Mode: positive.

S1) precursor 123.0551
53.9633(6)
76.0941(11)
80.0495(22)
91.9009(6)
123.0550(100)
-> C6H7N2O+; most likely C6H6N2O as [M+H]+. No structure assigned. Retention time: 587 s. Collision energy 50.

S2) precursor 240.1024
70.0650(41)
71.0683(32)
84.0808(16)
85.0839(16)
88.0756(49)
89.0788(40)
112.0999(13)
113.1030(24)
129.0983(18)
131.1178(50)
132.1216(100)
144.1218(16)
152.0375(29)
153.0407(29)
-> By mass alone: 131.1178 C6H15N2O+, 88.0756 C4H10NO+, 84.0808 C5H10N+, 70.0650 C4H8N+. The spectrum may be mixed. Retention time: 587 s. Collision energy 50.

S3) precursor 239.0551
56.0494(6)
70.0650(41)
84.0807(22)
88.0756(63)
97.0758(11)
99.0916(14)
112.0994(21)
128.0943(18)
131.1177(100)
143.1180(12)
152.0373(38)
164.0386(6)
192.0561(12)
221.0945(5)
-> By mass alone: 88.0756 C4H10NO+, 56.0494 C3H6N+. The spectrum may be mixed. Retention time: 587 s. Collision energy 50.

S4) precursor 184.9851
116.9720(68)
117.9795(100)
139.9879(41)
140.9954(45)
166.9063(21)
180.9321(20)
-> Likely inorganic or metal-containing ion. Retention time: 587 s. Collision energy 50.

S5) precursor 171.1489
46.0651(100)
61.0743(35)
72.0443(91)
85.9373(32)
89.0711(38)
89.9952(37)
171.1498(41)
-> [M+H]+ of C9H18N2O, probably 3-Cyclohexyl-1,1-dimethylurea, CN(C)C(=O)NC1CCCCC1. Class: Organic carbonic acids and derivatives. Retention time: 587 s. Collision energy 50.
Peak assignments: m/z 171.1498 C9H19N2O+ (precursor) | m/z 89.0711 C3H9N2O+ (C6H10 lost) | m/z 72.0443 C3H6NO+ (C6H13N lost) | m/z 46.0651 C2H8N+ (C7H11NO lost)
Ranked candidates for C9H18N2O [M+H]+: 3-Cyclohexyl-1,1-dimethylurea, CN(C)C(=O)NC1CCCCC1, p=0.85 | not listed, p=0.15

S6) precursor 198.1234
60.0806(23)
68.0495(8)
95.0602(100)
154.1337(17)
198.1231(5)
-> [M+H]+ of C9H15N3O2, probably Hercynine, C[N+](C)(C)C(Cc1cnc[nH]1)C(=O)[O-]. Retention time: 587 s. Collision energy 50.
Peak assignments: m/z 198.1231 C9H16N3O2+ (precursor) | m/z 154.1337 C8H16N3+ (CO2 lost) | m/z 95.0602 C5H7N2+ (C4H9NO2 lost) | m/z 68.0495 C4H6N+ (C5H10N2O2 lost) | m/z 60.0806 C3H10N+ protonated trimethylamine
Ranked candidates for C9H15N3O2 [M+H]+: Hercynine, C[N+](C)(C)C(Cc1cnc[nH]1)C(=O)[O-], p=0.71 | not listed, p=0.29

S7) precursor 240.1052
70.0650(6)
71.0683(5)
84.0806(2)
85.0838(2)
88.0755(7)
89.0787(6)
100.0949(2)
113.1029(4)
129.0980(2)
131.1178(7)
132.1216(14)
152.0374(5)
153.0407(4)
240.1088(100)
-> By mass alone: 88.0755 C4H10NO+, 84.0806 C5H10N+, 70.0650 C4H8N+. The spectrum may be mixed. Retention time: 588 s. Collision energy 50.

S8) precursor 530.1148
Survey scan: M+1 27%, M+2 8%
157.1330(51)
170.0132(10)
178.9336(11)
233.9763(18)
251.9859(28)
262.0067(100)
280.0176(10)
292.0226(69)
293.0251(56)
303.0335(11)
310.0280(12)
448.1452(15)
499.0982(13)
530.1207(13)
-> By mass alone: 157.1330 C8H17N2O+. Retention time: 588 s. Collision energy 50.

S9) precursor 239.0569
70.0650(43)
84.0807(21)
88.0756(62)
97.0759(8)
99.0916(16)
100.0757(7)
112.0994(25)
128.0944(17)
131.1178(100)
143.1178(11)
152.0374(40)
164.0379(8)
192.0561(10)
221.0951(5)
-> By mass alone: 100.0757 C5H10NO+, 97.0759 C5H9N2+, 84.0807 C5H10N+, 70.0650 C4H8N+. The spectrum may be mixed. Retention time: 588 s. Collision energy 50.

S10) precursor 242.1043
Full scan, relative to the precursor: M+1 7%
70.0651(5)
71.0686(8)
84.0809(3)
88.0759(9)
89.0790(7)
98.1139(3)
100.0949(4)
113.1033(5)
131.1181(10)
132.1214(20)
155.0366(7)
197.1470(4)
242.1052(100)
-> By mass alone: 88.0759 C4H10NO+, 84.0809 C5H10N+, 70.0651 C4H8N+. Retention time: 589 s. Collision energy 50.

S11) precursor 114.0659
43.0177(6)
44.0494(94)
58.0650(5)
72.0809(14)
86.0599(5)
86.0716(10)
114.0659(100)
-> [M+H]+ of C4H7N3O, probably Creatinine, CN1CC(=O)NC1=N. Class: Carboxylic acids and derivatives. Retention time: 589 s. Collision energy 50.
Peak assignments: m/z 114.0659 C4H8N3O+ (precursor) | m/z 86.0716 C3H8N3+ (CO lost) | m/z 58.0650 C3H8N+ (CN2O lost) | m/z 44.0494 C2H6N+ (C2H2N2O lost) | m/z 43.0177 C2H3O+ (C2H5N3 lost)
Ranked candidates for C4H7N3O [M+H]+: Creatinine, CN1CC(=O)NC1=N, p=0.87 | not listed, p=0.13

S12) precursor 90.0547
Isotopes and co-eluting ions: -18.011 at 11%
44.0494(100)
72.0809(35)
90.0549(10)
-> Tentatively Alanine, CC(N)C(=O)O (C3H7NO2, [M+H]+). Retention time: 590 s. Collision energy 50.
Peak assignments: m/z 90.0549 C3H8NO2+ (precursor) | m/z 44.0494 C2H6N+ (CH2O2 lost)
Ranked candidates for C3H7NO2 [M+H]+: Alanine, CC(N)C(=O)O, p=0.51 | Sarcosine, CNCC(=O)O, p=0.13 | not listed, p=0.36

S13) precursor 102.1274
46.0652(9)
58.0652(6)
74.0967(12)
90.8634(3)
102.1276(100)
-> [M+H]+ of C6H15N, probably Triethylamine, CCN(CC)CC. Retention time: 590 s. Collision energy 50.
Peak assignments: m/z 102.1276 C6H16N+ (precursor) | m/z 74.0967 C4H12N+ (C2H4 lost) | m/z 58.0652 C3H8N+ (C3H8 lost) | m/z 46.0652 C2H8N+ (C4H8 lost)
Ranked candidates for C6H15N [M+H]+: Triethylamine, CCN(CC)CC, p=0.71 | not listed, p=0.29

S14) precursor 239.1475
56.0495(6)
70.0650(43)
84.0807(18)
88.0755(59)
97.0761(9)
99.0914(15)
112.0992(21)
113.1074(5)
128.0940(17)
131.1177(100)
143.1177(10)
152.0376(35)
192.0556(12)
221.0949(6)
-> By mass alone: 143.1177 C7H15N2O+, 131.1177 C6H15N2O+, 113.1074 C6H13N2+, 99.0914 C5H11N2+, 97.0761 C5H9N2+, 88.0755 C4H10NO+, 84.0807 C5H10N+, 70.0650 C4H8N+, 56.0495 C3H6N+. The spectrum may be mixed. Retention time: 590 s. Collision energy 50.

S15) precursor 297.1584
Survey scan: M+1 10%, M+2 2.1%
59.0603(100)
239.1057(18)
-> Ion formula probably C18H21N2O2+. This scan alone may not settle the call. Retention time: 591 s. Collision energy 50.
Peak assignments: m/z 239.1057 C16H15O2+ (C2H6N2 lost) | m/z 59.0603 C2H7N2+

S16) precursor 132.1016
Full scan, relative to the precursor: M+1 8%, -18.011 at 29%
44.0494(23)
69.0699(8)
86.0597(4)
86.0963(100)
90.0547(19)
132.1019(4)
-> [M+H]+ of C6H13NO2; probably Leucine, CC(C)CC(N)C(=O)O or a near isomer. Retention time: 591 s. Collision energy 50.
Peak assignments: m/z 132.1019 C6H14NO2+ (precursor) | m/z 90.0547 C3H8NO2+ (C3H6 lost) | m/z 86.0963 C5H12N+ (CH2O2 lost) | m/z 86.0597 C4H8NO+ (C2H6O lost) | m/z 69.0699 C5H9+ (CH5NO2 lost) | m/z 44.0494 C2H6N+ (C4H8O2 lost)
Ranked candidates for C6H13NO2 [M+H]+: Leucine, CC(C)CC(N)C(=O)O, p=0.81 | not listed, p=0.19

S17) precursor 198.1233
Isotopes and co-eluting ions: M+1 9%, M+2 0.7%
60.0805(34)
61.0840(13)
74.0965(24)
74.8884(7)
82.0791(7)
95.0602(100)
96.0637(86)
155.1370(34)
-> Ion formula probably C9H16N3O2+. Retention time: 591 s. Collision energy 50.
Peak assignments: m/z 95.0602 C5H7N2+ (C4H9NO2 lost) | m/z 74.0965 C4H12N+ (C5H4N2O2 lost) | m/z 60.0805 C3H10N+ (C6H6N2O2 lost)
Ranked candidates for C9H15N3O2 [M+H]+: Hercynine, C[N+](C)(C)C(Cc1cnc[nH]1)C(=O)[O-], p=0.43 | not listed, p=0.57

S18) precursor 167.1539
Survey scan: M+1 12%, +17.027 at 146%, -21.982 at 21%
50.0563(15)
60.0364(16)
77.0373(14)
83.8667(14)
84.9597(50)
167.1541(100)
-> Ion formula probably C10H19N2+. Retention time: 591 s. Collision energy 50.

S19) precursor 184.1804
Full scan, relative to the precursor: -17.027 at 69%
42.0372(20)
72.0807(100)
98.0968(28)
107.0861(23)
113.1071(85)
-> C10H22N3+; most likely C10H21N3 as [M+H]+. No structure assigned. Retention time: 591 s. Collision energy 50.
Peak assignments: m/z 113.1071 C6H13N2+ (C4H9N lost) | m/z 98.0968 C6H12N+ (C4H10N2 lost) | m/z 72.0807 C4H10N+ (C6H12N2 lost)
Ranked candidates for C10H21N3 [M+H]+: N-(2-piperazin-2-ylethyl)butan-2-imine, CCC(C)=NCCC1CNCCN1, p=0.15 | N'-(3,4,5,6-tetrahydro-2H-azepin-7-yl)butane-1,4-diamine, NCCCCNC1=NCCCCC1, p=0.05 | not listed, p=0.80

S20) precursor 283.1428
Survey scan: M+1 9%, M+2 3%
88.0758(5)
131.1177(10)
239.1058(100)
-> Formula candidates: C17H19N2O2+ (score 0.43, explains 93%). By mass alone: 131.1177 C6H15N2O+, 88.0758 C4H10NO+. Retention time: 592 s. Collision energy 50.

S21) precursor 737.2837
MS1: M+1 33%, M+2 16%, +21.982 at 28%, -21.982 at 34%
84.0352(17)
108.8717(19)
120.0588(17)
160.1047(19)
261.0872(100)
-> No confident match or formula. Retention time: 592 s. Collision energy 50.

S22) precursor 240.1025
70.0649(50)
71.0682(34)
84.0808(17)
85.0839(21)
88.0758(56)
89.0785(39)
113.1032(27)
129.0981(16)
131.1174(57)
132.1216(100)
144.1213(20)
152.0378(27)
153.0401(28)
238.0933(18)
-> By mass alone: 131.1174 C6H15N2O+, 88.0758 C4H10NO+, 84.0808 C5H10N+, 70.0649 C4H8N+. The spectrum may be mixed. Retention time: 592 s. Collision energy 50.

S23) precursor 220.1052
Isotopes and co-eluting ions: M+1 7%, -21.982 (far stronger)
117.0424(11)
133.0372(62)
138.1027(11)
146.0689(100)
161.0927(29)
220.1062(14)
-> Tentatively Hercynine, C[N+](C)(C)C(Cc1cnc[nH]1)C(=O)[O-] (C9H15N3O2, [M+Na]+). Class: Carboxylic acids and derivatives. Retention time: 592 s. Collision energy 50.
Peak assignments: m/z 220.1062 C9H15N3NaO2+ (precursor) | m/z 146.0689 C6H9N3Na+ (C3H6O2 lost) | m/z 138.1027 C7H12N3+ (C2H3NaO2 lost) | m/z 133.0372 C5H6N2NaO+ (C4H9NO lost) | m/z 117.0424 C5H6N2Na+ (C4H9NO2 lost)
Ranked candidates for C9H15N3O2 [M+Na]+: Hercynine, C[N+](C)(C)C(Cc1cnc[nH]1)C(=O)[O-], p=0.58 | not listed, p=0.42

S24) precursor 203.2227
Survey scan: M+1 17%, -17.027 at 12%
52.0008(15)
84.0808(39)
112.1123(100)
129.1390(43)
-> [M+H]+ of C10H26N4, probably Spermine, NCCCNCCCCNCCCN. Much of the strong signal is not assigned to this ion. Retention time: 592 s. Collision energy 50.

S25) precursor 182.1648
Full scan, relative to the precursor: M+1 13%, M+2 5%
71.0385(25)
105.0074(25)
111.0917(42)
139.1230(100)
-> C10H20N3+; most likely C10H19N3 as [M+H]+. No structure assigned. Retention time: 592 s. Collision energy 50.
Peak assignments: m/z 139.1230 C8H15N2+ (C2H5N lost) | m/z 111.0917 C6H11N2+ (C4H9N lost)

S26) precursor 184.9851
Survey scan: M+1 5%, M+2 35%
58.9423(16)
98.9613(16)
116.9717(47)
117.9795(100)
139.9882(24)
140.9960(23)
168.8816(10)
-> Likely inorganic or metal-containing ion. Retention time: 593 s. Collision energy 50.

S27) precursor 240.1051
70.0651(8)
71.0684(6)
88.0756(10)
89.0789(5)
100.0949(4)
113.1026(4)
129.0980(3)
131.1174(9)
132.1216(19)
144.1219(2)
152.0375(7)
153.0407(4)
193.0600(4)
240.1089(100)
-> By mass alone: 88.0756 C4H10NO+, 70.0651 C4H8N+. The spectrum may be mixed. Retention time: 593 s. Collision energy 50.

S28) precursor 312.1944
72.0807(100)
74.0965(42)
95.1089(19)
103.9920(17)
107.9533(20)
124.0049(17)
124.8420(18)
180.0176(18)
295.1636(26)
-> Ion formula probably C20H26NO2+. This scan alone may not settle the call. The spectrum may be mixed. Retention time: 593 s. Collision energy 50.
Peak assignments: m/z 74.0965 C4H12N+ | m/z 72.0807 C4H10N+

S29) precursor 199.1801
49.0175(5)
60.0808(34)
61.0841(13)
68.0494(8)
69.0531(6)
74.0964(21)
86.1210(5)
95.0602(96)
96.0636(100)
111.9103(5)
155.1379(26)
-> Ion formula probably C11H23N2O+. The spectrum may be mixed. Retention time: 594 s. Collision energy 50.
Peak assignments: m/z 95.0602 C5H7N2+ (C6H16O lost) | m/z 74.0964 C4H12N+ (C7H11NO lost) | m/z 68.0494 C4H6N+ (C7H17NO lost) | m/z 60.0808 C3H10N+ (C8H13NO lost)

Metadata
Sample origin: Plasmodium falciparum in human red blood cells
Acquired on: Thermo Orbitrap Exploris 240
Material: red blood cells
Dose: 41 µM
Time: 8 h
Strain: PfD7-GFP
Health: infected
Sample: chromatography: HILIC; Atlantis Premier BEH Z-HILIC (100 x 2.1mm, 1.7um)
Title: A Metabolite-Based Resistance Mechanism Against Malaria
